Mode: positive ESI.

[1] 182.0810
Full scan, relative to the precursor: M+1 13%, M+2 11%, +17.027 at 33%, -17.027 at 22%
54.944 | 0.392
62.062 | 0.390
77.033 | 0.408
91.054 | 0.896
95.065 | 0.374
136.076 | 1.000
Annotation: Tentatively 3-Hydroxyphenylalanine, NC(Cc1cccc(O)c1)C(=O)O (C9H11NO3, [M+H]+). Retention 14.2 min. Collision energy 50.
Peak assignments: m/z 91.054 C7H7+ (loss of C2H5NO3); m/z 136.076 C8H10NO+ (loss of CH2O2)
Structure candidates for C9H11NO3 [M+H]+, most likely first: 3-Hydroxyphenylalanine, NC(Cc1cccc(O)c1)C(=O)O 0.52; Tyrosine, NC(Cc1ccc(O)cc1)C(=O)O 0.03; none of these 0.45

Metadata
Species: Escherichia coli
Instrument: Thermo Orbitrap Exploris 240
Treatment: untreated growth control
Material: culture supernatant
Time: 2 h
Strain: clinical isolate
Run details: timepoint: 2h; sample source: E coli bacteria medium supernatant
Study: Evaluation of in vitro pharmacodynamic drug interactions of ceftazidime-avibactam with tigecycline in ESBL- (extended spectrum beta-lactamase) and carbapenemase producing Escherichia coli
